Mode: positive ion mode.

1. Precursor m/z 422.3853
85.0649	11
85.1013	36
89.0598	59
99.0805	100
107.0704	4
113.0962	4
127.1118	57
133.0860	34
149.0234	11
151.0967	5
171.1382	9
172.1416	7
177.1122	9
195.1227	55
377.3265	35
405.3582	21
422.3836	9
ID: C23H52NO5+; most likely C23H48O5 as [M+NH4]+. No structure assigned. This scan alone may not settle the call. Retention time: 5.7 min.
Annotated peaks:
85.0649 C5H9O+
85.1013 C6H13+
99.0805 C6H11O+
107.0704 C4H11O3+
113.0962 C7H13O+
127.1118 C8H15O+
151.0967 C6H15O4+
171.1382 C10H19O2+
195.1227 C8H19O5+
377.3265 C21H45O5+ loss of C2H7N
405.3582 C23H49O5+ loss of NH3
422.3836 C23H52NO5+ (precursor)
Candidates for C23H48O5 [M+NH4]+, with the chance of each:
2-[2-[2-(2-pentadecoxyethoxy)ethoxy]ethoxy]ethanol, CCCCCCCCCCCCCCCOCCOCCOCCOCCO: 0.31
1-[2-[2-[2-(2-ethoxyethoxy)ethoxy]ethoxy]ethoxy]tridecane, CCCCCCCCCCCCCOCCOCCOCCOCCOCC: 0.03
CC(C)CCCC(C)CCCC(C)CCOCCOCCOCCOCCO: 0.03
something else: 0.63

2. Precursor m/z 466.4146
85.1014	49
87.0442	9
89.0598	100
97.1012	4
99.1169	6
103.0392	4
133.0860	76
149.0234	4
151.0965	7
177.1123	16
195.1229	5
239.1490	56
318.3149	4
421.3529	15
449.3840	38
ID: Low-mass fragments fit 99.1169 C7H15+, 89.0598 C4H9O2+, 87.0442 C4H7O2+, 85.1014 C6H13+. Possible markers: 89.0598 (polyethylene glycol unit). Retention time: 5.7 min.

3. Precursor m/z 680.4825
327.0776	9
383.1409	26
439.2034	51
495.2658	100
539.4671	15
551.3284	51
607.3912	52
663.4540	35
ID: [M+NH4]+ of C42H63O4P, probably Tris(2,4-di-tert-butylphenyl)phosphate, CC(C)(C)c1ccc(OP(=O)(Oc2ccc(C(C)(C)C)cc2C(C)(C)C)Oc2ccc(C(C)(C)C)cc2C(C)(C)C)c(C(C)(C)C)c1. Class: Organic phosphoric acids and derivatives. Retention time: 5.7 min.
Annotated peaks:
327.0776 C18H16O4P+
383.1409 C22H24O4P+
439.2034 C26H32O4P+
495.2658 C30H40O4P+ loss of C12H27N
551.3284 C34H48O4P+ loss of C8H19N
607.3912 C38H56O4P+ loss of C4H11N
663.4540 C42H64O4P+ loss of NH3
Candidates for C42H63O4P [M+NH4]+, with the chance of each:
Tris(2,4-di-tert-butylphenyl)phosphate, CC(C)(C)c1ccc(OP(=O)(Oc2ccc(C(C)(C)C)cc2C(C)(C)C)Oc2ccc(C(C)(C)C)cc2C(C)(C)C)c(C(C)(C)C)c1: 0.84
something else: 0.16

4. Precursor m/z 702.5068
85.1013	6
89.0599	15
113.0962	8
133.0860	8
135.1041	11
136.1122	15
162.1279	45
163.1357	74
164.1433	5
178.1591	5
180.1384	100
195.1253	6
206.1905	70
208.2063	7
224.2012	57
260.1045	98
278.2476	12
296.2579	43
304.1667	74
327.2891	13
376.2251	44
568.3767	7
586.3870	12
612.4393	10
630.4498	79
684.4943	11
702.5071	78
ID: A weak lead: PS O-32:1, C38H74NO9P, [M+H-H2O]+. Another ion of the same compound would help confirm this. Retention time: 5.7 min.
Annotated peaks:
85.1013 C6H13+
113.0962 C7H13O+
135.1041 C9H13N+•
136.1122 C9H14N+
162.1279 C11H16N+
163.1357 C11H17N+•
164.1433 C11H18N+
178.1591 C12H20N+
180.1384 C11H18NO+
206.1905 C14H24N+
208.2063 C14H26N+
224.2012 C14H26NO+
260.1045 C11H19NO4P+
278.2476 C18H32NO+
296.2579 C18H34NO2+
304.1667 C14H27NO4P+
327.2891 C20H39O3+
586.3870 C31H57NO7P+ loss of C7H16O
612.4393 C34H63NO6P+ loss of C4H10O2
630.4498 C34H65NO7P+ loss of C4H8O
684.4943 C38H71NO7P+ loss of H2O
702.5071 C38H73NO8P+ (precursor)

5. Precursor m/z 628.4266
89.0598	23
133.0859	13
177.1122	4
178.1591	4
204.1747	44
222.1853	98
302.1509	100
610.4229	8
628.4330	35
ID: Formula candidates: C30H62NO12+ (score 0.53, explains 92%). Assuming C30H62NO12+: assigned ions: 222.1853 C14H24NO+, 204.1747 C14H22N+, 178.1591 C12H20N+, 177.1122 C8H17O4+, 133.0859 C6H13O3+, 89.0598 C4H9O2+. Retention time: 5.7 min.

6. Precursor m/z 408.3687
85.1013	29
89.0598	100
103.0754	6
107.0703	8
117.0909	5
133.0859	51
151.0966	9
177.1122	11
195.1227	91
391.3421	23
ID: Tentatively 2-[2-[2-(2-tetradecoxyethoxy)ethoxy]ethoxy]ethanol, CCCCCCCCCCCCCCOCCOCCOCCOCCO or a related isomer (C22H46O5, [M+NH4]+). Class: Organooxygen compounds. Retention time: 5.7 min.
Annotated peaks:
85.1013 C6H13+
103.0754 C5H11O2+
107.0703 C4H11O3+
117.0909 C6H13O2+
151.0966 C6H15O4+
195.1227 C8H19O5+
391.3421 C22H47O5+ loss of NH3
Candidates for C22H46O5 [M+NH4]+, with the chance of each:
2-[2-[2-(2-tetradecoxyethoxy)ethoxy]ethoxy]ethanol, CCCCCCCCCCCCCCOCCOCCOCCOCCO: 0.68
something else: 0.32

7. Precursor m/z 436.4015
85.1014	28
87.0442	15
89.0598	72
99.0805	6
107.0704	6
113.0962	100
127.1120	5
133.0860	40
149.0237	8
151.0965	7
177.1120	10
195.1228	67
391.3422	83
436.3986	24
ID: C24H54NO5+; most likely C24H50O5 as [M+NH4]+. No structure assigned. This scan alone may not settle the call. Retention time: 5.7 min.
Annotated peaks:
85.1014 C6H13+
87.0442 C4H7O2+
99.0805 C6H11O+
107.0704 C4H11O3+
113.0962 C7H13O+
127.1120 C8H15O+
151.0965 C6H15O4+
195.1228 C8H19O5+
391.3422 C22H47O5+ loss of C2H7N
436.3986 C24H54NO5+ (precursor)
Candidates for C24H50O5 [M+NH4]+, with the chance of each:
2-[2-[2-(2-hexadecoxyethoxy)ethoxy]ethoxy]ethanol, CCCCCCCCCCCCCCCCOCCOCCOCCOCCO: 0.36
something else: 0.64

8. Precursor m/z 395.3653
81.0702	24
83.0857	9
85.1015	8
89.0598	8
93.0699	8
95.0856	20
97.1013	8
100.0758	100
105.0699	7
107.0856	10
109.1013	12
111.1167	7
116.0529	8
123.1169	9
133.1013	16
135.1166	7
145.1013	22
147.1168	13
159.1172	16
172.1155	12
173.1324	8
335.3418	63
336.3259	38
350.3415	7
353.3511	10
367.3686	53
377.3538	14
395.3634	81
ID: Precursor loses H2O to 377.3538. Formula candidates: C24H47N2O2+ (score 0.65, explains 93%). Assuming C24H47N2O2+: fragments: 377.3538 C24H45N2O+, 367.3686 C23H47N2O+, 353.3511 C22H45N2O+, 350.3415 C23H44NO+, 336.3259 C22H42NO+, 335.3418 C22H43N2+, 173.1324 C13H17+, 159.1172 C12H15+, 147.1168 C11H15+, 145.1013 C11H13+, 135.1166 C10H15+, 133.1013 C10H13+, 123.1169 C9H15+, 111.1167 C8H15+, 109.1013 C8H13+, 107.0856 C8H11+, 105.0699 C8H9+, 100.0758 C5H10NO+, 97.1013 C7H13+, 95.0856 C7H11+, 93.0699 C7H9+, 85.1015 C6H13+, 83.0857 C6H11+, 81.0702 C6H9+. Retention time: 5.7 min.

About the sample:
Species: Amycolatopsis
MS platform: Q-Exactive
Preparation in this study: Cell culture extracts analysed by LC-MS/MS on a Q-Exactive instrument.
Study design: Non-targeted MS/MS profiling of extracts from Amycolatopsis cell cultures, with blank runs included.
Method: Q-Exactive LC-MS/MS
Material: cell culture extract
Dataset: Amycolatopsis Extracts
Keywords: Amycolatopsis, LC-MS/MS, extracts
